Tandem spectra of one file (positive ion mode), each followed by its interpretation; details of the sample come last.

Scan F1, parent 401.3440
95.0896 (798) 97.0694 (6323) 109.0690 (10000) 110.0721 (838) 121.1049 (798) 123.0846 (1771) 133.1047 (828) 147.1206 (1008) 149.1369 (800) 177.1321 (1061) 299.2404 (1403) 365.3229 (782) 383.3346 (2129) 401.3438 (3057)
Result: Ion C27H45O2+, likely [M+H]+ of C27H44O2; structure open. Some main peaks are unassigned, so the spectrum may be mixed. Retention 492 s.

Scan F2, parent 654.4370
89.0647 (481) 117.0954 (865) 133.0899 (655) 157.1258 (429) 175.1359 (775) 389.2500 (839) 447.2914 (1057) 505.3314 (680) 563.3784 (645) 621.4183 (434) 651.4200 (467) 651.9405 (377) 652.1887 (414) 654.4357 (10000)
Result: Losses from the precursor: C3H9NO2 to 563.3784. Retention 561 s.

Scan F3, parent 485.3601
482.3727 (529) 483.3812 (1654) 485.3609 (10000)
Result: Composition C29H50NaO4+; not identified further. Another ion of the same compound would help confirm this. Retention 504 s.

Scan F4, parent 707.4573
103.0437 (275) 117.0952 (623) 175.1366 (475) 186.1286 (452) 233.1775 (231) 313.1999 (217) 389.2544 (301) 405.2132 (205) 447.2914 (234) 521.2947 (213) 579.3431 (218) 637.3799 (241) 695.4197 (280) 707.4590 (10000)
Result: Ion formula probably C34H68NaO13+. A better scan would help confirm this. Retention 489 s.

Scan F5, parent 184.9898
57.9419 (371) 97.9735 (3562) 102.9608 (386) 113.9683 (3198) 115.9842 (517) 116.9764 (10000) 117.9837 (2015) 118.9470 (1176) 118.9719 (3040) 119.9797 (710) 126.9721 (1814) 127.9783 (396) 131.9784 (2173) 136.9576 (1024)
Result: Likely inorganic or metal-containing ion. Retention 745 s.

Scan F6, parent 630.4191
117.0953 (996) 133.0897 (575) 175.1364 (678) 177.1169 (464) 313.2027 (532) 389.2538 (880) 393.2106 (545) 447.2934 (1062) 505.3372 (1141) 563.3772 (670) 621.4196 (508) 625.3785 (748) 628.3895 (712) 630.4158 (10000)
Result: Likely siloxane background ion. A better scan would help confirm this. Retention 540 s.

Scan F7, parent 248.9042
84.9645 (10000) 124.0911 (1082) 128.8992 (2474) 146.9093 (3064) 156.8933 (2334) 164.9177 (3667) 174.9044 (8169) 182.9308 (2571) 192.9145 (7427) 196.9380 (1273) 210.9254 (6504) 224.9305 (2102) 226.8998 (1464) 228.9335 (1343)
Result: Likely inorganic or metal-containing ion. Retention 747 s.

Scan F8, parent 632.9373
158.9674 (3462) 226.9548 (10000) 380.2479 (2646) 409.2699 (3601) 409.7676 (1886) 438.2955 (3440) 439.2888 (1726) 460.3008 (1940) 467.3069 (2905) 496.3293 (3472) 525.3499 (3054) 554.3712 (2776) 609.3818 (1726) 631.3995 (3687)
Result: Likely inorganic or metal-containing ion. A better scan would help confirm this. Retention 710 s.

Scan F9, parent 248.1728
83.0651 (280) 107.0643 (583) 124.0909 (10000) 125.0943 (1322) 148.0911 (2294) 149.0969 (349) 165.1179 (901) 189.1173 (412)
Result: Ion formula probably C12H19N6+. The selected precursor is its M+1 isotope peak. Retention 735 s.

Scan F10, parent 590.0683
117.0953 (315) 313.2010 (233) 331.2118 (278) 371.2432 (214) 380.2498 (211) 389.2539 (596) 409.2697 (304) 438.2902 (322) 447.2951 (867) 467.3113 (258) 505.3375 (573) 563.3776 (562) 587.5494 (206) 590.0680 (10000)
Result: Likely inorganic or metal-containing ion. A better scan would help confirm this. Retention 603 s.

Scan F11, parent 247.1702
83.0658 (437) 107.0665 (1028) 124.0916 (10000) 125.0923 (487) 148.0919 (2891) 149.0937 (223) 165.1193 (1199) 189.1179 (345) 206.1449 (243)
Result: Ion formula probably C12H19N6+. A better scan would help confirm this. Some main peaks are unassigned, so the spectrum may be mixed. Retention 736 s.

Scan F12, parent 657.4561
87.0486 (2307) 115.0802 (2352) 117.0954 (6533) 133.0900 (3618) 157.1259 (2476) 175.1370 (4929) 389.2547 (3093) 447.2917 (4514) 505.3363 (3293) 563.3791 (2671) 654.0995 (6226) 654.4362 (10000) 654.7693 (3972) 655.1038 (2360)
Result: Ion formula probably C34H66NaO10+. This spectrum alone may not be enough to confirm it. Some main peaks are unassigned, so the spectrum may be mixed. Retention 572 s.

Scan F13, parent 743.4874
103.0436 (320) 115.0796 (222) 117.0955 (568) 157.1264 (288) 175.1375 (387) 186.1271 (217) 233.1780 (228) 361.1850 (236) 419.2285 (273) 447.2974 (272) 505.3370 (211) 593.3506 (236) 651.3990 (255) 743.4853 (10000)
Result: No annotation. Retention 510 s.

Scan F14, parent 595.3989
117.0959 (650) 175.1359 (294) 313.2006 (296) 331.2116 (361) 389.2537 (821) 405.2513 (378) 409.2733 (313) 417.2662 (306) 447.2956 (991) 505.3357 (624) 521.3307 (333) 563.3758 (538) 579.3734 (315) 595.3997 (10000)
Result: Losses from the precursor: CH4O to 563.3758. Retention 572 s.

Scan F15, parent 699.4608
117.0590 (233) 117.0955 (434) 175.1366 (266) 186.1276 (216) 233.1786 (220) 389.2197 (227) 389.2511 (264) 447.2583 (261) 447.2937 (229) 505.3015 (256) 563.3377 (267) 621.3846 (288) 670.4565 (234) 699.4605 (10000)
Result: No annotation. Retention 518 s.

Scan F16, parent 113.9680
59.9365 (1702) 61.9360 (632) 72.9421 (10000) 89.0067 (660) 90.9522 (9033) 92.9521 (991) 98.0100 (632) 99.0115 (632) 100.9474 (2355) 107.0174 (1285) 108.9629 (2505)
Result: Likely inorganic or metal-containing ion. Retention 746 s.

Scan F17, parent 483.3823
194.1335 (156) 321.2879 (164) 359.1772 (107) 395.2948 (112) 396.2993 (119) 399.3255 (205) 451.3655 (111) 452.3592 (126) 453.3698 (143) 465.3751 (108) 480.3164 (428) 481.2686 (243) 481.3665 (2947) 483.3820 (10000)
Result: Ion formula probably C30H52NaO3+. A better scan would help confirm this. Retention 488 s.

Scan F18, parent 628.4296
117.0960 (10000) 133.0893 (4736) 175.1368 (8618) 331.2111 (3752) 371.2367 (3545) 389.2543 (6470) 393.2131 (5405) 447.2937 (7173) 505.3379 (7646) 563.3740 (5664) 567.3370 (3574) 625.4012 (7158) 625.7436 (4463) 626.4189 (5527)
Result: Likely siloxane background ion. A better scan would help confirm this. Retention 539 s.

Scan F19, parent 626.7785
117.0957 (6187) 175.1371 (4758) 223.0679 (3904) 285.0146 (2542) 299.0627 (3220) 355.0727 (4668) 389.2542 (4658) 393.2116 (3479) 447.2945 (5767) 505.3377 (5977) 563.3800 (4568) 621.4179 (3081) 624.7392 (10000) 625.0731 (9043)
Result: Likely siloxane background ion. Retention 542 s.

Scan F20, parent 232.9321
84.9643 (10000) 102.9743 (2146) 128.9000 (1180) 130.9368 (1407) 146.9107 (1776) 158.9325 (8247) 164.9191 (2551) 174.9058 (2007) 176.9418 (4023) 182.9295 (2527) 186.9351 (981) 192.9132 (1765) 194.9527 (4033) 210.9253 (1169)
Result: Likely inorganic or metal-containing ion. Retention 750 s.

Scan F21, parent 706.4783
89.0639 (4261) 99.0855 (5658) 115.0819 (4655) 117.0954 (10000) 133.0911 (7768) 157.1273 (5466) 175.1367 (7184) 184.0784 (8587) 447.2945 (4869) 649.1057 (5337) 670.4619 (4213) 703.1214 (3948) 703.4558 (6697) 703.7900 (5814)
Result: Losses from the precursor: 2 H2O to 670.4619. Retention 542 s.

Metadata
Species: Mus musculus
Acquired on: impact
Treatment: uninfected control
Time: day 28 post-infection
Extract: 50% methanol
Latitude and longitude as deposited: 32.84 N, 117.26 W
Health: healthy
Method: LC-MS C18 positive ESI, maXis Impact
Material: feces
Infection phase: post
Accession: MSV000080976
